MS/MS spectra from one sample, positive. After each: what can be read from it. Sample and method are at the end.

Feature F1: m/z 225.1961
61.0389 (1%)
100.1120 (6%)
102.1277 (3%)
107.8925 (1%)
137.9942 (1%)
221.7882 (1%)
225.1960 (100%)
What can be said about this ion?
Assigned ions: 102.1277 C6H16N+, 100.1120 C6H14N+. Tentatively Dicyclohexylurea, O=C(NC1CCCCC1)NC1CCCCC1 (C13H24N2O, [M+H]+). RT 8.8 min. CE 21.
Possible structures for C13H24N2O [M+H]+ (probability): Dicyclohexylurea, O=C(NC1CCCCC1)NC1CCCCC1 (61%); something else (39%)

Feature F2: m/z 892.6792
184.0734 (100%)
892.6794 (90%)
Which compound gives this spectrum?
Ion C52H95NO8P+, likely [M+H]+ of C52H94NO8P; structure open. Likely class: Glycerophospholipids. RT 8.8 min. CE 21.

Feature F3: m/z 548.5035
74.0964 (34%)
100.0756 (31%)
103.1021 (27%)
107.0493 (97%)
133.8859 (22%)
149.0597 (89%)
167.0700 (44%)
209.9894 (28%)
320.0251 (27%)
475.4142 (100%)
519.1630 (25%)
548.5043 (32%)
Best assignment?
Main product ions: 475.4142 C31H55O3+, 149.0597 C9H9O2+, 107.0493 C7H7O+. Ion formula probably C35H66NO3+. RT 8.8 min. CE 21.
Possible structures for C35H62O3 [M+NH4]+ (probability): Irganox 1076, CCCCCCCCCCCCCCCCCCOC(=O)CCc1cc(C(C)(C)C)c(O)c(C(C)(C)C)c1 (28%); hexacosyl 3-(4-hydroxyphenyl)propanoate, CCCCCCCCCCCCCCCCCCCCCCCCCCOC(=O)CCc1ccc(O)cc1 (5%); something else (67%)

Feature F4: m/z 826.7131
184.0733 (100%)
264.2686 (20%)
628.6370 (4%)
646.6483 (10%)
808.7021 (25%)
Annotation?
Mass differences fit H2O to 808.7021, C6H12O6 to 646.6483. RT 8.9 min. CE 21.

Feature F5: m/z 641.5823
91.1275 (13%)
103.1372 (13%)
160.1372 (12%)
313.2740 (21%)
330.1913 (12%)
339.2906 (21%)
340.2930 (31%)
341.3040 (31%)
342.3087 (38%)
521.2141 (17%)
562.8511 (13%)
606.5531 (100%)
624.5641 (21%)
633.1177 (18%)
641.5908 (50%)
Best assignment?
Ion formula probably C41H78NaO3+. Another ion of the same compound would help confirm this. RT 9.0 min. CE 21.

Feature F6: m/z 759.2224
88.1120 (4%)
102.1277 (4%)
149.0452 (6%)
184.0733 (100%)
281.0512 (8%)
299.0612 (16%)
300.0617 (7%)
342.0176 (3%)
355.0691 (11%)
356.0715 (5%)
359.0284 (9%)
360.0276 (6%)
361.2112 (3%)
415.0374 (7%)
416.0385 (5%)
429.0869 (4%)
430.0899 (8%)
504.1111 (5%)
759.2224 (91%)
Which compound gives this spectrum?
No confident match or formula. The spectrum may be mixed. RT 9.0 min. CE 21.

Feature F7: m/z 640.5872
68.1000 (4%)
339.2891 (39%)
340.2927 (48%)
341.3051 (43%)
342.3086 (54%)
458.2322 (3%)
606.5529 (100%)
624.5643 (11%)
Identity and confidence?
Main product ions: 341.3051 C21H41O3+, 339.2891 C21H39O3+. Composition C39H78NO5+; not identified further. RT 9.0 min. CE 21.

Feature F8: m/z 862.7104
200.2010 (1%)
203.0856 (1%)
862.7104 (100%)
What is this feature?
[M+Na]+ of HexCer 44:1;O2, C50H97NO8. Another ion of the same compound would help confirm this. RT 9.1 min. CE 21.

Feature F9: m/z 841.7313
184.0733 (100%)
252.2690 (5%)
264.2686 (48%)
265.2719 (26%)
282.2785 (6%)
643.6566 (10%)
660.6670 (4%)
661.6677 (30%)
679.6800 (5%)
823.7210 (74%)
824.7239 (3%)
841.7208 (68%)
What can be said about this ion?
Mass differences fit H2O to 823.7210, C6H12O6 to 661.6677. RT 9.1 min. CE 21.

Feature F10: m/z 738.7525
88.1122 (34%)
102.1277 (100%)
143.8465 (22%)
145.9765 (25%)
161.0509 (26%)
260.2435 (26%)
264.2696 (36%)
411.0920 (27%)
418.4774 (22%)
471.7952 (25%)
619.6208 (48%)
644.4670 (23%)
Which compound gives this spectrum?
Unknown. RT 9.1 min. CE 21.

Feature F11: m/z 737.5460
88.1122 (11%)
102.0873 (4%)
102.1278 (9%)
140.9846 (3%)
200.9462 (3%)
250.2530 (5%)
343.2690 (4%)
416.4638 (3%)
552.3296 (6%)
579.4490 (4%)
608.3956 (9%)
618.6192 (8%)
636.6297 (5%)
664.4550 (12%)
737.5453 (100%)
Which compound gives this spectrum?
No confident match or formula. The spectrum may be mixed. RT 9.1 min. CE 21.

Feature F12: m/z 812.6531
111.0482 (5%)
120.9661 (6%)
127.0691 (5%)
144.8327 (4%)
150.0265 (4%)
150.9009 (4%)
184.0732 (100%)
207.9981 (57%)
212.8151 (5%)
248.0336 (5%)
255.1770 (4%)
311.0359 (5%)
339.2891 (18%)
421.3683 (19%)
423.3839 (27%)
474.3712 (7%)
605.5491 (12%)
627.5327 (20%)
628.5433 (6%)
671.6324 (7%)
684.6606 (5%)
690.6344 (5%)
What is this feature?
Main product ions: 423.3839 C27H51O3+, 421.3683 C27H49O3+, 184.0732 C5H15NO4P+. Ion formula probably C47H91NO7P+. Likely class: Glycerophospholipids. RT 9.2 min. CE 21.

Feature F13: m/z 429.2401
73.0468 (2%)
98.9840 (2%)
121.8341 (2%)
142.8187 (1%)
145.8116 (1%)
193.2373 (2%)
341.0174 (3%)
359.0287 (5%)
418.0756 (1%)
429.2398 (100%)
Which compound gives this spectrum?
Likely siloxane background ion. A better scan would help confirm this. RT 9.2 min. CE 21.

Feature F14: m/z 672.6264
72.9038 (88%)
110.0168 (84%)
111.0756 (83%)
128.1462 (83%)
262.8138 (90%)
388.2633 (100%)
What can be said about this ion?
Composition C42H83NNaO3+; not identified further. Another ion of the same compound would help confirm this. Some main peaks are unassigned, so the spectrum may be mixed. RT 9.3 min. CE 21.

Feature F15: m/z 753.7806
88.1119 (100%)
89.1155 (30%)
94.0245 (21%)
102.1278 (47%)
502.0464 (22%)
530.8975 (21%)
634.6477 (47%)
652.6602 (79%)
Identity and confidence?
Tentative formulas, best first: C48H101N2O3+ (score 0.22, explains 50%). RT 9.5 min. CE 21.

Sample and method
Source: Homo sapiens; human cytomegalovirus
Mass spectrometer: Thermo Orbitrap Exploris 240
Study design: Human foreskin fibroblasts infected with HCMV were treated with the viral DNA synthesis inhibitor phosphonoacetic acid or water vehicle. The study tests whether late viral gene expression is required for the increase in phosphatidylcholine lipids seen in infection.
Preparation in this study: Cells scraped in cold 50% methanol, two chloroform extractions, dried under nitrogen, resuspended in chloroform:methanol:isopropanol 1:1:1. Reversed-phase Kinetex C18 LC, Orbitrap Exploris 240, positive mode.
Time: 72 hours post infection
Treatment: HCMV infection with vehicle (water)
Material: cultured primary fibroblast cells
Method: positive mode, reversed phase C18
Strain: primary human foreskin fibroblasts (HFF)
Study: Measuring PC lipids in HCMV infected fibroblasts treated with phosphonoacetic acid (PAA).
